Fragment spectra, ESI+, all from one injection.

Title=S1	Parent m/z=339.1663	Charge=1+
135.055   2 "C7H7N2O+"
137.071   5 "C7H9N2O+"
145.101   2
153.066   5 "C7H9N2O2+"
154.098   4 "C7H12N3O+"
159.080   2
161.096   2
164.082   2 "C8H10N3O+"
173.096   2
182.093   2 "C8H12N3O2+"
187.075   2 "C12H11O2+"
189.091   2
197.056   4 "C8H9N2O4+"
201.091   2 "C13H13O2+"
204.103   2
209.056   9 "C9H9N2O4+"
226.083   49 "C9H12N3O4+"
229.086   2
236.068   3
247.099   2
249.172   4 "C13H21N4O+ (C2H2O4 lost)"
250.154   3 "C13H20N3O2+ (C2H3NO3 lost)"
267.182   11 "C13H23N4O2+ (C2O3 lost)"
275.096   3
276.088   2
277.166   14 "C14H21N4O2+ (CH2O3 lost)"
279.134   2
293.115   4
293.161   3 "C14H21N4O3+ (CH2O2 lost)"
295.176   2 "C14H23N4O3+ (CO2 lost)"
303.096   3
303.134   2
321.107   10
321.151   11
322.132   3
339.165   100 "C15H23N4O5+ precursor"
END
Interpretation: Ion formula probably C15H23N4O5+. Confidence 0.81. Retention 2.5 min.

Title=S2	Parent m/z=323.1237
93.070   4 "C7H9+"
110.060   5 "C6H8NO+"
124.076   8 "C7H10NO+"
143.086   5 "C11H11+"
149.060   4 "C9H9O2+"
173.096   4 "C12H13O+"
174.092   5 "C11H12NO+"
185.097   4 "C13H13O+"
188.107   6 "C12H14NO+"
189.090   5 "C12H13O2+"
199.075   4 "C13H11O2+"
213.091   6 "C14H13O2+"
216.102   6 "C13H14NO2+"
217.086   5 "C13H13O3+"
218.082   5 "C12H12NO3+"
232.098   7 "C13H14NO3+ (C2H5NO3 lost)"
233.071   6 "C15H9N2O+ (H10O5 lost)"
233.129   7 "C13H17N2O2+ (C2H2O4 lost)"
259.107   9
260.093   7 "C14H14NO4+ (CH5NO2 lost)"
261.123   12 "C14H17N2O3+ (CH2O3 lost)"
262.108   5 "C14H16NO4+ (CH3NO2 lost)"
263.104   6 "C13H15N2O4+ (C2H4O2 lost)"
273.088   6 "C14H13N2O4+ (CH6O2 lost)"
277.097   15
277.118   15 "C14H17N2O4+ (CH2O2 lost)"
277.153   5
278.102   7
287.100   7
288.087   5 "C15H14NO5+ (H2O + NH3 lost)"
291.098   9 "C14H15N2O5+ (CH4O lost)"
305.113   53 "C15H17N2O5+ (H2O lost)"
305.149   20
305.187   4
306.099   8
323.123   100 "C15H19N2O6+ precursor"
END
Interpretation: Likely formula C15H18N2O6 ([M+H]+, ion C15H19N2O6+). Confidence 0.79. Retention 2.5 min.

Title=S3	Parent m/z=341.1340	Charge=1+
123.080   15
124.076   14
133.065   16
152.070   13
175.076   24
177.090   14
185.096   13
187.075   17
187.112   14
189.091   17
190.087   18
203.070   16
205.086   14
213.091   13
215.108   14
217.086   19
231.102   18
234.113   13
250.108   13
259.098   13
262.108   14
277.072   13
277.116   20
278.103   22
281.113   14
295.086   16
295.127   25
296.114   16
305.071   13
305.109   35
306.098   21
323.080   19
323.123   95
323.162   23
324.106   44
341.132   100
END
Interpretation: Precursor loses NH3 to 324.106, H2O to 323.123, H2O + NH3 to 306.098, C2H4O2 to 281.113. Small ions: 152.070 C8H10NO2+, 124.076 C7H10NO+, 123.080 C8H11O+. Formula: undetermined. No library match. Retention 2.4 min.

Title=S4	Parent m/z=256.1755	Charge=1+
89.060   100 "C4H9O2+"
93.070   2
98.060   3
107.070   2
107.086   3
111.044   2
124.076   2
133.086   65 "C6H13O3+"
138.128   3
150.092   2
151.097   7 "C6H15O4+"
153.091   4
164.107   4
166.086   2
176.108   2
177.112   9 "C8H17O4+ (C2H9NO2 lost)"
178.086   2
182.118   13
187.028   8
194.117   3
195.123   5 "C8H19O5+ (C2H7NO lost)"
196.097   3
196.133   13
205.038   11
210.078   3
210.114   5
210.149   4
211.110   2
220.097   2
238.072   4
238.108   7
238.145   6
238.180   3
239.149   62 "C10H23O6+ (NH3 lost)"
END
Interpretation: Likely pentaethylene glycol, OCCOCCOCCOCCOCCO (C10H22O6, [M+NH4]+). Class: Organooxygen compounds. Confidence 0.88. Retention 2.5 min.
Structure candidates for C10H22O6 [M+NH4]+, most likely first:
  pentaethylene glycol, OCCOCCOCCOCCOCCO 0.88
  other 0.12

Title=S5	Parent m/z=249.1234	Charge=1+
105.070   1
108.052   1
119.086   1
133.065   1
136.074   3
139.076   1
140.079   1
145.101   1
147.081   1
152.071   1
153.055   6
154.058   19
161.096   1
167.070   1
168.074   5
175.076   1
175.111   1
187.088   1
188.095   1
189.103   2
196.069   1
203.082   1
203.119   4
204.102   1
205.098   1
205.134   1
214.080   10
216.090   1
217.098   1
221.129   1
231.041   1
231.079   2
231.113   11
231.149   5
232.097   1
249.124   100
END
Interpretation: Ion formula probably C13H17N2O3+. Retention 2.6 min.

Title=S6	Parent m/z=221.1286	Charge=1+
89.060   3
91.054   1
105.070   1
120.081   1
133.086   1
133.101   2 "C10H13+ (C2H4N2O2 lost)"
137.060   2 "C8H9O2+ (C4H8N2 lost)"
146.084   6 "C9H10N2+•"
147.080   2 "C10H11O+ (C2H6N2O lost)"
147.117   1
157.101   1
160.100   2
161.059   1
161.072   1
161.096   4 "C11H13O+ (CH4N2O lost)"
163.087   2 "C9H11N2O+ (C3H6O lost)"
164.094   1
165.055   4
175.075   2 "C11H11O2+ (CH6N2 lost)"
175.088   1
175.111   2
175.124   14 "C11H15N2+ (CH2O2 lost)"
176.107   2 "C11H14NO+ (CH3NO lost)"
177.066   1
177.103   1
177.139   2 "C11H17N2+ (CO2 lost)"
179.107   2 "C11H15O2+ (CH2N2 lost)"
188.095   1
193.061   3
193.098   2 "C10H13N2O2+ (C2H4 lost)"
193.135   7
203.045   3
203.081   2
203.118   35 "C12H15N2O+ (H2O lost)"
204.065   1
221.129   100 "C12H17N2O2+ precursor"
END
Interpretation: Likely formula C12H16N2O2 ([M+H]+, ion C12H17N2O2+). Confidence 0.74. Retention 2.4 min.

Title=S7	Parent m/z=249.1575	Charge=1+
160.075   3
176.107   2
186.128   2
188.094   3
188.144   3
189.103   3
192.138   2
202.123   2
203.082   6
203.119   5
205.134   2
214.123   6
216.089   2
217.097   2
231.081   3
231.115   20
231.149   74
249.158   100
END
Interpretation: Ion formula C12H22N2NaO2+; adduct and structure open. Another ion of the same compound would help confirm this. Retention 2.5 min.

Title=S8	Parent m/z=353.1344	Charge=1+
85.029   8 "C4H5O2+"
110.060   9 "C6H8NO+"
124.076   10 "C7H10NO+"
145.101   8 "C11H13+"
159.080   10 "C11H11O+"
173.096   11 "C12H13O+"
175.076   7 "C11H11O2+"
175.115   8
189.091   10 "C12H13O2+"
199.076   7 "C13H11O2+"
201.091   15 "C13H13O2+"
215.106   8 "C14H15O2+"
217.086   7 "C13H13O3+"
225.124   10 "C11H17N2O3+"
229.086   7 "C14H13O3+"
243.102   7 "C15H15O3+"
246.113   8 "C14H16NO3+"
271.096   10
275.099   9
289.074   10
289.114   29
290.103   15 "C15H16NO5+ (CH5NO2 lost)"
291.134   13 "C15H19N2O4+ (CH2O3 lost)"
292.119   11
293.113   11 "C14H17N2O5+ (C2H4O2 lost)"
299.094   8
307.089   11
307.126   20
308.115   10
317.111   25
318.099   12
335.081   13
335.123   77 "C16H19N2O6+ (H2O lost)"
335.160   15
336.108   18 "C16H18NO7+ (NH3 lost)"
353.133   100 "C16H21N2O7+ precursor"
END
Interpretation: Ion formula probably C16H21N2O7+. Confidence 0.60. Retention 2.4 min.

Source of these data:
Source given for the study: environmental samples
Instrument: Q Exactive
Method: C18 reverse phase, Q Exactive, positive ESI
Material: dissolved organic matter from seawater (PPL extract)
Extract: solid phase extraction (PPL), methanol
Study: Lab ETNP 2017 and 2018
